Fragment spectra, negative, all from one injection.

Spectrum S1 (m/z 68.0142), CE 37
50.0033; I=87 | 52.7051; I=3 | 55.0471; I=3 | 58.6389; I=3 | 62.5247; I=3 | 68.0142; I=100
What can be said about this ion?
Ion C3H2NO-, likely [M-H]- of C3H3NO; structure open. Estimated probability 0.92. RT = 1174 s.
Fragment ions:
  50.0033 C3N- loss of H2O
  68.0142 precursor

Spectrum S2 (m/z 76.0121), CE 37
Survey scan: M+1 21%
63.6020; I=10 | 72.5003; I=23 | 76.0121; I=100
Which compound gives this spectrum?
Composition C2H3O3-; not identified further. The selected precursor is its M+1 isotope peak. RT = 1127 s

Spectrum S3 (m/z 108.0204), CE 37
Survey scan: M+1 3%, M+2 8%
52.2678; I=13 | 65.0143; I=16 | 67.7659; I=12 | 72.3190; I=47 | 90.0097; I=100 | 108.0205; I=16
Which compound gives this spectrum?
Ion C4H2N3O-, likely [M-H]- of C4H3N3O; structure open. Estimated probability 0.98. RT = 1132 s.
Structure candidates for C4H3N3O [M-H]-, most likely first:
  2-[amino(hydroxy)methylidene]propanedinitrile, N#CC(C#N)=C(N)O (20%)
  N#CCC(C#N)=NO (in silico) (11%)
  2-[(hydroxyamino)methylidene]propanedinitrile, N#CC(C#N)=CNO (7%)
  not listed (62%)
Fragment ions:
  65.0143 C3HN2- loss of HNCO
  90.0097 C4N3- loss of H2O
  108.0205 precursor

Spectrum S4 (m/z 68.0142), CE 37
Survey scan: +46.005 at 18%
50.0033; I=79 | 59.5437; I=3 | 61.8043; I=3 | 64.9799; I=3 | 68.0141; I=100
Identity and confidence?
Ion C3H2NO-, likely [M-H]- of C3H3NO; structure open. Estimated probability 0.92. RT = 1098 s.
Fragment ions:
  50.0033 C3N- loss of H2O
  68.0141 precursor

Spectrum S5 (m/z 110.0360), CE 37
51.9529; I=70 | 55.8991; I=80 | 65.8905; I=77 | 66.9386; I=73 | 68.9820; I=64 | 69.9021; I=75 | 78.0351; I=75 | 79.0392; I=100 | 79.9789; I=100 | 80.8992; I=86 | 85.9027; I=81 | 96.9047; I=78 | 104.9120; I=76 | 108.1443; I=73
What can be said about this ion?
Tentative composition C4H4N3O-. Some main peaks are unassigned, so the spectrum may be mixed. RT = 1220 s

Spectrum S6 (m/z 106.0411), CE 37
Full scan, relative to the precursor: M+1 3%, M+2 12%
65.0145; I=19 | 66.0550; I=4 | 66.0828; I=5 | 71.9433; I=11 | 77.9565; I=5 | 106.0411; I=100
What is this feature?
Tentative composition C5H4N3-. RT = 1131 s

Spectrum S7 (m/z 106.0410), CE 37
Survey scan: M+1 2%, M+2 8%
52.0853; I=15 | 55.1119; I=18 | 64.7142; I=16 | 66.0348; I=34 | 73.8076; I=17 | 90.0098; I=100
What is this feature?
Composition C5H4N3-; not identified further. Estimated probability 0.98. RT = 1181 s.
Fragment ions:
  66.0348 C4H4N- loss of CN2
  90.0098 C4N3- loss of CH4

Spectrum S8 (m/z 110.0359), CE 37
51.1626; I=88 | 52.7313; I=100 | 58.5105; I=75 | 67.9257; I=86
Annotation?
Composition C4H4N3O-; not identified further. This ion alone may not settle the call. Some main peaks are unassigned, so the spectrum may be mixed. RT = 1119 s

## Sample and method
Sample origin: Mus musculus
Mass spectrometer: Thermo Q Exactive Plus Orbitrap
Time: 60 min after glutamine
Genotype: GLS2 knockout
Treatment: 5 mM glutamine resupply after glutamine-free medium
Material: primary hepatocytes
Sample: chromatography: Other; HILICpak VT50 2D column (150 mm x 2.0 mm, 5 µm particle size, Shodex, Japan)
Data set: GLS2KO vs WT mouse hepatocytes
